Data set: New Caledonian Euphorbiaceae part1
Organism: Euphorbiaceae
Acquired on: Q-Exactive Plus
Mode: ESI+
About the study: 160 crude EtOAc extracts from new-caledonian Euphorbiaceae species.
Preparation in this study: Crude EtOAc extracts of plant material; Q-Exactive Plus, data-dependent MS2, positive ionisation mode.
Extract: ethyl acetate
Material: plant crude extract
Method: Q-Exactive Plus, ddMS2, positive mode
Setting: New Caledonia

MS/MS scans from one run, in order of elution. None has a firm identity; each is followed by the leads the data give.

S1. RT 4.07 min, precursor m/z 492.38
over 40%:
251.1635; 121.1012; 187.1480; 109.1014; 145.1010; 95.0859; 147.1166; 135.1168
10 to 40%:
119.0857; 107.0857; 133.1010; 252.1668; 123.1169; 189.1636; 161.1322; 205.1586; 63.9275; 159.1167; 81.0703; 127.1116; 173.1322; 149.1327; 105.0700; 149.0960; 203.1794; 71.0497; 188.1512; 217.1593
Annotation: Small ions: 119.0857 C9H11+, 109.1014 C8H13+, 107.0857 C8H11+, 105.0700 C8H9+, 95.0859 C7H11+, 81.0703 C6H9+, 71.0497 C4H7O+.

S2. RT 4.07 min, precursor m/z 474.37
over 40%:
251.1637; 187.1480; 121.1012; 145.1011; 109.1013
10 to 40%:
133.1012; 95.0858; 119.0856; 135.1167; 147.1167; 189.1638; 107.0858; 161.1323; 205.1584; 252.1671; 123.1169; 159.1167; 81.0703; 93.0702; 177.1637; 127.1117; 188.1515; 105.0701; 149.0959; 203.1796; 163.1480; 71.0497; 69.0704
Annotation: Small ions: 163.1480 C12H19+, 119.0856 C9H11+, 109.1013 C8H13+, 107.0858 C8H11+, 105.0701 C8H9+, 95.0858 C7H11+, 93.0702 C7H9+, 81.0703 C6H9+.

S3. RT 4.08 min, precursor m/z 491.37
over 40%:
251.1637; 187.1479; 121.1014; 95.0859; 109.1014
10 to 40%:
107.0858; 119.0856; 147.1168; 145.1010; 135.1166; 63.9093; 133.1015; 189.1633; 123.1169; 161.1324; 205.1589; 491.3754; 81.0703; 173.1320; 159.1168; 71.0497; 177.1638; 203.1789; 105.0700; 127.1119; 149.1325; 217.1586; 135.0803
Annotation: Small ions: 127.1119 C8H15O+, 119.0856 C9H11+, 109.1014 C8H13+, 107.0858 C8H11+, 105.0700 C8H9+, 95.0859 C7H11+, 81.0703 C6H9+, 71.0497 C4H7O+. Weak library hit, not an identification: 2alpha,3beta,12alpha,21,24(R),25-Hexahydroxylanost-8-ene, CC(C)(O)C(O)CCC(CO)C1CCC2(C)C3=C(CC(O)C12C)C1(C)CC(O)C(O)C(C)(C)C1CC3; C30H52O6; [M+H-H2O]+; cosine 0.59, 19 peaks.

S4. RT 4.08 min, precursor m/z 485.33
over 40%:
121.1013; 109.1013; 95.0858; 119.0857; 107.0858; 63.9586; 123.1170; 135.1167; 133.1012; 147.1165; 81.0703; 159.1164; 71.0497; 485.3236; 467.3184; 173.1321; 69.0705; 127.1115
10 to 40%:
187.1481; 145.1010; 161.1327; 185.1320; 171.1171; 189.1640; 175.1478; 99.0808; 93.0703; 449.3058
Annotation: Small ions: 171.1171 C13H15+, 119.0857 C9H11+, 109.1013 C8H13+, 107.0858 C8H11+, 95.0858 C7H11+, 81.0703 C6H9+, 71.0497 C4H7O+, 69.0705 C5H9+.

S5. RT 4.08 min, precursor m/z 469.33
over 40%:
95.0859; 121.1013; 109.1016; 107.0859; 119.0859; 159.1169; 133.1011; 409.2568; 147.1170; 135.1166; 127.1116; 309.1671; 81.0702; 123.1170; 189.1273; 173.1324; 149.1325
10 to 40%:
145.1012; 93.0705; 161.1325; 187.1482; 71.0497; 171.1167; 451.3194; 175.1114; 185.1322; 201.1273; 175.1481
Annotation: Small ions: 171.1167 C13H15+, 119.0859 C9H11+, 109.1016 C8H13+, 107.0859 C8H11+, 95.0859 C7H11+, 93.0705 C7H9+, 81.0702 C6H9+, 71.0497 C4H7O+.

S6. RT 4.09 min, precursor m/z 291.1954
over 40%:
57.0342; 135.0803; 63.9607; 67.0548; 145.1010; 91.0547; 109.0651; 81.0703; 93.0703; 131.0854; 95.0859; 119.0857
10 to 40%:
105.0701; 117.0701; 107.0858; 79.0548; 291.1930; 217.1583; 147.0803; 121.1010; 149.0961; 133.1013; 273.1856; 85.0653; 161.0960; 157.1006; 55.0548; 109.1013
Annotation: Small ions: 131.0854 C10H11+, 109.0651 C7H9O+, 95.0859 C7H11+, 93.0703 C7H9+, 91.0547 C7H7+, 81.0703 C6H9+, 67.0548 C5H7+, 57.0342 C3H5O+. Possible markers: 91.0547 (benzyl or tropylium).

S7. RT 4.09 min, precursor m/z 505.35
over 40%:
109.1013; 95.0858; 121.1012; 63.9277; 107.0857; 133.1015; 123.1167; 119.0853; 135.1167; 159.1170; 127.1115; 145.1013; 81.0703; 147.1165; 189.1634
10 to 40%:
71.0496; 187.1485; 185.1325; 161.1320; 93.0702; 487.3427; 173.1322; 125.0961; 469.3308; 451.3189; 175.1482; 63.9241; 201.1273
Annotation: Small ions: 119.0853 C9H11+, 109.1013 C8H13+, 107.0857 C8H11+, 95.0858 C7H11+, 93.0702 C7H9+, 81.0703 C6H9+, 71.0496 C4H7O+.

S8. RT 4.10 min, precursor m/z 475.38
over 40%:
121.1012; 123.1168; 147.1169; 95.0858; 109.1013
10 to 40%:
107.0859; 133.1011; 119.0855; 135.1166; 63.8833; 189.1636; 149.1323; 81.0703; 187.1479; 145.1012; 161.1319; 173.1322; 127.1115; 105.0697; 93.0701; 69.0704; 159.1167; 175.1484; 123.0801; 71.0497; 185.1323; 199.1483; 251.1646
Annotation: Small ions: 119.0855 C9H11+, 109.1013 C8H13+, 107.0859 C8H11+, 105.0697 C8H9+, 95.0858 C7H11+, 93.0701 C7H9+, 81.0703 C6H9+, 69.0704 C5H9+.

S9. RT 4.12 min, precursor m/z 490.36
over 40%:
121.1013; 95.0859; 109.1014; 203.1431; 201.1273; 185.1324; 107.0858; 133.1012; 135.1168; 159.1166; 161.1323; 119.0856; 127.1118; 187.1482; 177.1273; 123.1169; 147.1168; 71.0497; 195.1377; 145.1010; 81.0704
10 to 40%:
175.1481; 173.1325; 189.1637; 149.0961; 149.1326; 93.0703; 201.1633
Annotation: Best ion formula, uncertain: C30H49O5+. What was isolated is the M+1 isotope of that ion.

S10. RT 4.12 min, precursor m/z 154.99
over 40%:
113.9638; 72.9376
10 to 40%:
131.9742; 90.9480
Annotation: Reads as inorganic or metal-containing ion.

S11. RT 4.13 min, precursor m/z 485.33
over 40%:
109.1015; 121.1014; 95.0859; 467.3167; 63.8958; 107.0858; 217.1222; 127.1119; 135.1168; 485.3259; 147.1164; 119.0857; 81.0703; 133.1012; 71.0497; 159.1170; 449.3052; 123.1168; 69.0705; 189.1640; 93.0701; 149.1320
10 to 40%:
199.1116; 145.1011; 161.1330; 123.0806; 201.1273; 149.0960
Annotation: Small ions: 127.1119 C8H15O+, 119.0857 C9H11+, 109.1015 C8H13+, 107.0858 C8H11+, 95.0859 C7H11+, 81.0703 C6H9+, 71.0497 C4H7O+, 69.0705 C5H9+.

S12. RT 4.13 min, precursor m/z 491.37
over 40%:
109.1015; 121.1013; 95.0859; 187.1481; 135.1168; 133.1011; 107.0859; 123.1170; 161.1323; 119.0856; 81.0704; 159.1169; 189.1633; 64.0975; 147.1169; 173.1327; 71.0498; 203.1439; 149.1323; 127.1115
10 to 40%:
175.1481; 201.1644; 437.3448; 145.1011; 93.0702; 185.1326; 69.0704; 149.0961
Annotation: Small ions: 119.0856 C9H11+, 109.1015 C8H13+, 107.0859 C8H11+, 95.0859 C7H11+, 93.0702 C7H9+, 81.0704 C6H9+, 71.0498 C4H7O+, 69.0704 C5H9+. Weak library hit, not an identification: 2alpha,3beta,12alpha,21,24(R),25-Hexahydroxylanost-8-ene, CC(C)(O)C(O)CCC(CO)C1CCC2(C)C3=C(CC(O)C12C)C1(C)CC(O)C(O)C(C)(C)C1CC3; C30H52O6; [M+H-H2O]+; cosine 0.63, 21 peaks.

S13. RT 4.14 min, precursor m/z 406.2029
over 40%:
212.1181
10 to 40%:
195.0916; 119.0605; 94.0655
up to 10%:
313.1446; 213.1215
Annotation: Small ions: 119.0605 C7H7N2+, 94.0655 C6H8N+.

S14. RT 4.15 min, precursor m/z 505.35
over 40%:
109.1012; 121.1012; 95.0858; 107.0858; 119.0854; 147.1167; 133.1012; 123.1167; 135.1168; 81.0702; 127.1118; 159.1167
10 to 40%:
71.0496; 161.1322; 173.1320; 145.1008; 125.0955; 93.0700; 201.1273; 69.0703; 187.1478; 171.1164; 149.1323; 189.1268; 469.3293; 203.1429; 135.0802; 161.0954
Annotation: Small ions: 127.1118 C8H15O+, 119.0854 C9H11+, 109.1012 C8H13+, 107.0858 C8H11+, 95.0858 C7H11+, 93.0700 C7H9+, 81.0702 C6H9+, 71.0496 C4H7O+.

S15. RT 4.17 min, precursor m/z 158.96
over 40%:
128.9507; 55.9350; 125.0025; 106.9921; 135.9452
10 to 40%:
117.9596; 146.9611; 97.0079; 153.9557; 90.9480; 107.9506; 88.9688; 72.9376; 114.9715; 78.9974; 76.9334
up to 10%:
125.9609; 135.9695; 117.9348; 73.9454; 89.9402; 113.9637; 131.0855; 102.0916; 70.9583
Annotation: Reads as inorganic or metal-containing ion.
